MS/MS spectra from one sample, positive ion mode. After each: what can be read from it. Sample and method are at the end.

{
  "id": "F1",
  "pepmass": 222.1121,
  "peaks": [[75.9882, 4], [120.0806, 100, "C8H10N+ phenylalanine immonium"], [166.0860, 41, "C9H12NO2+ from *NC(Cc1ccccc1)C(=O)O"], [176.1067, 6, "C11H14NO+ loss of CH2O2"], [176.1265, 8], [179.1795, 5], [204.1212, 8]]
}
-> Likely 3-phenyl-2-(propanoylamino)propanoic acid, CCC(=O)NC(Cc1ccccc1)C(=O)O (C12H15NO3, [M+H]+). Class: Carboxylic acids and derivatives. Retention time: 8.7 min.
Possible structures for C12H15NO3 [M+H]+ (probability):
73% 3-phenyl-2-(propanoylamino)propanoic acid, CCC(=O)NC(Cc1ccccc1)C(=O)O
27% other

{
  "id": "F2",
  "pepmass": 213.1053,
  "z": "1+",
  "peaks": [[56.0500, 5, "C3H6N+"], [84.0809, 100, "C5H10N+"], [102.0371, 66, "C4H8NS+"], [123.9037, 6], [137.1069, 6, "C8H13N2+ loss of C2H4OS"], [165.1018, 13, "C9H13N2O+ loss of CH4S"], [179.0732, 5], [179.1136, 5], [179.1496, 5], [179.1581, 8], [179.1668, 10], [185.1105, 8, "C9H17N2S+ loss of CO"], [208.0991, 5], [213.1050, 93, "C10H17N2OS+ precursor"]]
}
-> Tentative composition C10H17N2OS+. Class: Carboxylic acids and derivatives. Retention time: 8.7 min.

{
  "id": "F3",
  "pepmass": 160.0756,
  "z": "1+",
  "peaks": [[63.0693, 3], [86.0967, 14], [118.0649, 83, "C8H8N+ loss of C2H2O"], [132.0806, 7, "C9H10N+ loss of CO"], [155.0801, 4], [160.0754, 100, "C10H10NO+ precursor"]]
}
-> Ion C10H10NO+, likely [M+H]+ of C10H9NO; structure open. Retention time: 8.7 min.

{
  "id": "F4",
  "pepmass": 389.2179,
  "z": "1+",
  "peaks": [[86.0965, 7, "C5H12N+"], [130.0650, 47, "C9H8N+"], [132.0804, 10, "C9H10N+"], [158.0963, 28, "C11H12N+"], [159.0915, 100, "C10H11N2+"], [170.0599, 43, "C11H8NO+"], [185.1071, 6, "C12H13N2+"], [203.1384, 6, "C9H19N2O3+"], [213.1021, 15, "C13H13N2O+"], [230.1283, 31, "C13H16N3O+"], [241.0966, 16, "C14H13N2O2+"], [258.1233, 82, "C14H16N3O2+"], [372.1912, 23, "C20H26N3O4+ loss of NH3"], [389.2176, 26, "C20H29N4O4+ precursor"]]
}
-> [M+H]+ of C20H28N4O4; a weak lead is CC(C)CC(NC(=O)C(C)NC(=O)C(N)Cc1c[nH]c2ccccc12)C(=O)O or something close to it. Retention time: 8.8 min.
Possible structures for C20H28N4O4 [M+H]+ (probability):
15% CC(C)CC(NC(=O)C(C)NC(=O)C(N)Cc1c[nH]c2ccccc12)C(=O)O
8% CCC(C)C(NC(=O)C(C)NC(=O)C(N)Cc1c[nH]c2ccccc12)C(=O)O
77% other

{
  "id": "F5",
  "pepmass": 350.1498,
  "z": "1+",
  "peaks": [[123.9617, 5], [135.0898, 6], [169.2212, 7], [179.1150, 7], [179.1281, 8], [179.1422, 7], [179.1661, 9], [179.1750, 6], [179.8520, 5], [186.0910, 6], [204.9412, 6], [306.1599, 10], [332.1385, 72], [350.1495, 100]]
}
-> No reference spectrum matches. Tentative formulas, best first: C20H20N3O3+, score 0.18. Mass differences fit H2O to 332.1385, CO2 to 306.1599. Retention time: 8.8 min.

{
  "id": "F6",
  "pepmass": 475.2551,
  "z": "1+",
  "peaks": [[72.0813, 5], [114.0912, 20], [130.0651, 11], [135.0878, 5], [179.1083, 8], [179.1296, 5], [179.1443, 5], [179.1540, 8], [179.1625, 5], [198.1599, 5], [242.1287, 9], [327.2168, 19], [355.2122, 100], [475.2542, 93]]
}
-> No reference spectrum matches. No confident formula. Fragments with one fitting formula: 130.0651 C9H8N+, 114.0912 C6H12NO+. Retention time: 8.7 min.

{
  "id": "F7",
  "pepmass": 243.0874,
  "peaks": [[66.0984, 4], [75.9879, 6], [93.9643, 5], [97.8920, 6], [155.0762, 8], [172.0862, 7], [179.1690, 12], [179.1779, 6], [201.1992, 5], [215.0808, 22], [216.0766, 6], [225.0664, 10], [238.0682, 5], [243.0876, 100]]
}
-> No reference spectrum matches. No confident formula. Mass differences fit HCN to 216.0766. Fragments with one fitting formula: 172.0862 C10H10N3+. Retention time: 8.7 min.

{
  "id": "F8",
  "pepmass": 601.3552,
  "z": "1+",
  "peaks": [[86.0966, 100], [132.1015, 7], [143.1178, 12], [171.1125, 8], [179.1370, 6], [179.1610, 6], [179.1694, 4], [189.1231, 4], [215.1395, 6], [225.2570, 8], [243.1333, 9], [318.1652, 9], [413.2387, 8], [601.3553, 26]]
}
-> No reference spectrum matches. No confident formula. Fragments with one fitting formula: 171.1125 C8H15N2O2+, 143.1178 C7H15N2O+, 132.1015 C6H14NO2+, 86.0966 C5H12N+. Often a marker: 86.0966 (leucine or isoleucine immonium); isomers are possible. Retention time: 8.8 min.

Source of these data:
Run type: pooled QC
Method: positive ionization, MS/MS, C18 HPLC-HRMS
Project: Comparative metabolomics with Metaboseek reveals functions of peroxisomal alpha-oxidation in C. elegans
Repository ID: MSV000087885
